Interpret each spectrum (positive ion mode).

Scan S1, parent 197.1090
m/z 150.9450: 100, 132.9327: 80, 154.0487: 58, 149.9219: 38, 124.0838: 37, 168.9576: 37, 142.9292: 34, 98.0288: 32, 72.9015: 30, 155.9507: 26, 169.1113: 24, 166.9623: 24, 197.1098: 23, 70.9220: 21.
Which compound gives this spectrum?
Reads as inorganic or metal-containing ion. tR 9.5 min.

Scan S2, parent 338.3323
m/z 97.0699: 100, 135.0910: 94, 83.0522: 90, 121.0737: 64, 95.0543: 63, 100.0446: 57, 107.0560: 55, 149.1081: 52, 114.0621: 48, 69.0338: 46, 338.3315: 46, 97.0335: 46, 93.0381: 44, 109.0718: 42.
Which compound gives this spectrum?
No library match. No formula scored well. Fragments with one fitting formula: 69.0338 C4H5O+. tR 6.8 min.

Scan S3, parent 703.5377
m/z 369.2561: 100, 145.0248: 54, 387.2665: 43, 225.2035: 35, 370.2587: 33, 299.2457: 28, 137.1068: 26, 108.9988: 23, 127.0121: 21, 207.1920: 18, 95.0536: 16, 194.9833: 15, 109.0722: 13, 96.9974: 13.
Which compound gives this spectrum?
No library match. No formula scored well. Fragments with one fitting formula: 137.1068 C8H13N2+. tR 7.2 min.

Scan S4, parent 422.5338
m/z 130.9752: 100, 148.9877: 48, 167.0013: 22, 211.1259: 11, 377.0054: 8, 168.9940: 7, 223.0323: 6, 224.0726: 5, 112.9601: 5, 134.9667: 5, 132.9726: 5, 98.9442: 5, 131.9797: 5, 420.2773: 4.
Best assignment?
Reads as inorganic or metal-containing ion. tR 4.9 min.

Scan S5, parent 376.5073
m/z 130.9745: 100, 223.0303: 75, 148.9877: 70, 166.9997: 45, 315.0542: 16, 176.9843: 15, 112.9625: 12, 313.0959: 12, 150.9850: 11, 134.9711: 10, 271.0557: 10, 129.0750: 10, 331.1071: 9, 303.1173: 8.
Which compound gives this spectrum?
Reads as inorganic or metal-containing ion. This scan alone may not settle the call. tR 9.6 min.

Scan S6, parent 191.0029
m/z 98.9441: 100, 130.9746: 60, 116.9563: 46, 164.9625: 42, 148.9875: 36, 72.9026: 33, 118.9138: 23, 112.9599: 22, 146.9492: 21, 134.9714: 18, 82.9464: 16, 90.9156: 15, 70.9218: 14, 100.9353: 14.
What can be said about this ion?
Reads as inorganic or metal-containing ion. tR 9.6 min.

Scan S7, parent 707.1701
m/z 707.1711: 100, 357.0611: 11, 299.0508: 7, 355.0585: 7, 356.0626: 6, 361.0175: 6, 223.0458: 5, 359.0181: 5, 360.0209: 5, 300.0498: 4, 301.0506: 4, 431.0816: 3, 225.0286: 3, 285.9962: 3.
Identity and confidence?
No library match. Tentative formulas, best first: C30H35N4O12S2+, score 0.13. tR 6.9 min.

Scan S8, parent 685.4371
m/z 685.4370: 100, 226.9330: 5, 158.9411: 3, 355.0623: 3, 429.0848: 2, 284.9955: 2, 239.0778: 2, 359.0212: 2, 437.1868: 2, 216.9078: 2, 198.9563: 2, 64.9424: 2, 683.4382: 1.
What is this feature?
Ion formula C42H63NaO4P+; adduct and structure open. This ion alone may not settle the call. tR 8.9 min.

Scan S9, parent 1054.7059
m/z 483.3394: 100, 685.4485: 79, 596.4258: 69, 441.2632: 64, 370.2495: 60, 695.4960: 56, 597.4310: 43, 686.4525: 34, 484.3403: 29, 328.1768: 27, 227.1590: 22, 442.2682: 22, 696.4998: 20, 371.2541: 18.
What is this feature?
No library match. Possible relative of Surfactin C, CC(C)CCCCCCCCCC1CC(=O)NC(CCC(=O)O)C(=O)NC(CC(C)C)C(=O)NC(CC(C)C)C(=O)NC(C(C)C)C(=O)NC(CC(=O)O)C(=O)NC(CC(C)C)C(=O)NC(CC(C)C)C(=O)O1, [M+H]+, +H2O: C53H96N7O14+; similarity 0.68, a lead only. No formula scored well. tR 5.8 min.

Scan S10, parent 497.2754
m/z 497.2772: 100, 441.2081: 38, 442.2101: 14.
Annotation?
Ion formula probably C27H37N4O5+. This scan alone may not settle the call. tR 5.9 min.

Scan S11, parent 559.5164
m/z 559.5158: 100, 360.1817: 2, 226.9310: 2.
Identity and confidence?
Reads as inorganic or metal-containing ion. This scan alone may not settle the call. tR 8.6 min.

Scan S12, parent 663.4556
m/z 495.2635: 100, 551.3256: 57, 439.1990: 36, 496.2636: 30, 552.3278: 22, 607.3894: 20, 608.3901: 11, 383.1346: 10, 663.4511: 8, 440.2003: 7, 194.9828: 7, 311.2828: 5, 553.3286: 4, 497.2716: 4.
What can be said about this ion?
Ion formula C42H64O4P+; adduct and structure open. This scan alone may not settle the call. tR 7.4 min.

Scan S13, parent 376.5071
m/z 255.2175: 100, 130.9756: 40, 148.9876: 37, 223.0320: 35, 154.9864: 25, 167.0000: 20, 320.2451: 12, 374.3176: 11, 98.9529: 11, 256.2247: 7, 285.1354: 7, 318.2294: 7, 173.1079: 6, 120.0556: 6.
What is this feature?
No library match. No formula scored well. Fragments with one fitting formula: 173.1079 C11H13N2+, 120.0556 C6H6N3+. tR 4.9 min.

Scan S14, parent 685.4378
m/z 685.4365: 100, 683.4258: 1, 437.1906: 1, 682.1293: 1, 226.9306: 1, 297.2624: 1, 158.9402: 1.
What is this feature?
Ion formula C42H63NaO4P+; adduct and structure open. This ion alone may not settle the call. tR 8.3 min.

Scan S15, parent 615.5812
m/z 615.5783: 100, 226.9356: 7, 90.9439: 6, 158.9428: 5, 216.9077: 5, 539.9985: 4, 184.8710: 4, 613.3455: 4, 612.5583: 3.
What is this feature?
Reads as inorganic or metal-containing ion. tR 9.1 min.

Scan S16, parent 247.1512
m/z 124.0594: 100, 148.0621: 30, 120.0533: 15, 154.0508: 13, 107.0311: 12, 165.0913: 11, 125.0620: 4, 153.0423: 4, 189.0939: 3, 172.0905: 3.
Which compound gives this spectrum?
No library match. No formula scored well. tR 6.7 min.

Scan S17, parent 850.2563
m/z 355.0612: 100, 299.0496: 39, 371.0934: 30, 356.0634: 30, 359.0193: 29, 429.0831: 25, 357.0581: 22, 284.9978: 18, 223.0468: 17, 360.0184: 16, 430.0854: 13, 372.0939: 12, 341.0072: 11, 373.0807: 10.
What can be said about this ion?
Ion formula probably C42H44NO18+. This ion alone may not settle the call. tR 7.6 min.
Peak formulas, by exact mass: m/z 223.0468 C10H9NO5+•; m/z 429.0831 C21H17O10+

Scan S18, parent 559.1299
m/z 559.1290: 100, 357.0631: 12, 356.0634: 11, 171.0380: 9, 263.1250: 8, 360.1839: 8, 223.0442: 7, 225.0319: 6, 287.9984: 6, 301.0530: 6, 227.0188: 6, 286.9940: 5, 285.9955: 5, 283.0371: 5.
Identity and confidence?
Ion formula probably C26H25ClN6NaO3S+. This scan alone may not settle the call. tR 6.2 min.
Peak formulas, by exact mass: m/z 227.0188 C7H9ClN2NaO3+; m/z 286.9940 C10H5ClN4NaO3+; m/z 360.1839 C23H24N2O2+•; m/z 559.1290 C26H25ClN6NaO3S+ (precursor)
Chance of each structure for C26H25ClN6O3S [M+Na]+: N#CCCN(C1CCCC1)S(=O)(=O)c1ccc(Nc2ncc3c(n2)-c2ccc(Cl)cc2NC(=O)C3)cc1: 0.08; [C-]#[N+]CCN(C1CCCC1)S(=O)(=O)c1ccc(Nc2ncc3c(n2)-c2ccc(Cl)cc2NC(=O)C3)cc1: 0.03; not listed: 0.89

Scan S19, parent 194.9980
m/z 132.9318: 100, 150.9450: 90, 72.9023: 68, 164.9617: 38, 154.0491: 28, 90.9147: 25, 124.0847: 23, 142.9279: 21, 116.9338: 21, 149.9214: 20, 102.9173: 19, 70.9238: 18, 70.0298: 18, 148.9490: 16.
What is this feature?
Reads as inorganic or metal-containing ion. tR 9.6 min.

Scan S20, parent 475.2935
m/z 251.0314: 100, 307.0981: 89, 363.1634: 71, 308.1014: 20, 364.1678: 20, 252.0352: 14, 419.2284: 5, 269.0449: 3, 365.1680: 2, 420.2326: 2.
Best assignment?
Ion formula probably C26H35N8O+. This ion alone may not settle the call. Some main peaks are unassigned, so the spectrum may be mixed. tR 5.7 min.

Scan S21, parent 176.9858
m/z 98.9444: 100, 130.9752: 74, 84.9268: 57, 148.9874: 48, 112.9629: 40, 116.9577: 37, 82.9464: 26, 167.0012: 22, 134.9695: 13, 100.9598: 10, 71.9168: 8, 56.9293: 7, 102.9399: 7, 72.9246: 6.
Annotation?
Reads as inorganic or metal-containing ion. tR 9.5 min.

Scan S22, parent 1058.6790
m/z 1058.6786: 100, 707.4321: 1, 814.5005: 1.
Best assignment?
Ion formula probably C53H93N7NaO13+. This scan alone may not settle the call. tR 6.3 min.
Chance of each structure for C53H93N7O13 [M+Na]+: Surfactin C, CC(C)CCCCCCCCCC1CC(O)=NC(CCC(=O)O)C(O)=NC(CC(C)C)C(O)=NC(CC(C)C)C(O)=NC(C(C)C)C(O)=NC(CC(=O)O)C(O)=NC(CC(C)C)C(O)=NC(CC(C)C)C(=O)O1: 0.11; not listed: 0.89

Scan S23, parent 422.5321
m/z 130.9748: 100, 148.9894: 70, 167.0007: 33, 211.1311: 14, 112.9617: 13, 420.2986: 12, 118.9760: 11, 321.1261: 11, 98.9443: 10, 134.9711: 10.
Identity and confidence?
Reads as inorganic or metal-containing ion. tR 5.5 min.

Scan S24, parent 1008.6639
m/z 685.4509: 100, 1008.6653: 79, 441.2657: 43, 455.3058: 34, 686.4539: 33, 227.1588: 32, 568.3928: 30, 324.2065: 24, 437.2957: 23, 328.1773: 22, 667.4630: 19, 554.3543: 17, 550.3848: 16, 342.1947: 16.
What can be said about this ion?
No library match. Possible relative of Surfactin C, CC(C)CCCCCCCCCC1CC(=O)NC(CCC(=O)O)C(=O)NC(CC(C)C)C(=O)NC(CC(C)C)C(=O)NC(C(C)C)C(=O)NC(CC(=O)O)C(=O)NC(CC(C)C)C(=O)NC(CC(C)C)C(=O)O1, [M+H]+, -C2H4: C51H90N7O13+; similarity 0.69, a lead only. No formula scored well. tR 6.0 min.

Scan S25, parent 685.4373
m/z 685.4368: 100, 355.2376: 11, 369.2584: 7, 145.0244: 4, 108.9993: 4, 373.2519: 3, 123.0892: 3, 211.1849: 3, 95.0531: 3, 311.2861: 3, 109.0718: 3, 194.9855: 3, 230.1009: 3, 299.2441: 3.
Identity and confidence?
Ion formula probably C37H67O7P2+. This scan alone may not settle the call. tR 7.0 min.

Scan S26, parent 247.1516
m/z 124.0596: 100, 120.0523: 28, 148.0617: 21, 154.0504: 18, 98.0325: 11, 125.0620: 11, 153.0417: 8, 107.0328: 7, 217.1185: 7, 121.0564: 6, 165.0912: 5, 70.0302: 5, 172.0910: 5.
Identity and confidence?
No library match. No formula scored well. tR 6.1 min.

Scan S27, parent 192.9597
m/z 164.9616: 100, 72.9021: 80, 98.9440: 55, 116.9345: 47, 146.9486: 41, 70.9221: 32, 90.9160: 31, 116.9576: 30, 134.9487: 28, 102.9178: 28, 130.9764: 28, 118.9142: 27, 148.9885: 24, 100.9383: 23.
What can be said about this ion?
Reads as inorganic or metal-containing ion. tR 9.5 min.

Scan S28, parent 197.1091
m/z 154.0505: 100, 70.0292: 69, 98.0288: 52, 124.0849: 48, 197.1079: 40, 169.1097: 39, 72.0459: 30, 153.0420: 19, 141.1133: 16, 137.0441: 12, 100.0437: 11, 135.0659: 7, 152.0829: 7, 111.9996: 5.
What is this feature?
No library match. No formula scored well. tR 5.4 min.

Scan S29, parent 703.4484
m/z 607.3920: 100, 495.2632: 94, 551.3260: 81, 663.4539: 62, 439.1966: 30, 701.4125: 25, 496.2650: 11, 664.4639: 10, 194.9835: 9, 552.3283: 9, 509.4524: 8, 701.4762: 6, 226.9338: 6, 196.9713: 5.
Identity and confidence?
Ion formula probably C42H65NaO5P+. tR 8.5 min.
Peak formulas, by exact mass: m/z 495.2632 C28H41NaO4P+; m/z 551.3260 C32H49NaO4P+; m/z 607.3920 C38H56O4P+ (loss of C4H9NaO); m/z 663.4539 C42H64O4P+ (loss of HNaO)

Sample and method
Source: Micrococcus sp.
MS platform: impact HD
Sample metadata: extract: SPE HLB, 100% MeOH elution; setting: human skin isolate; material: culture extract of skin isolate; medium: TSB
Data set: Human Skin Microbiome Isolates
Keywords: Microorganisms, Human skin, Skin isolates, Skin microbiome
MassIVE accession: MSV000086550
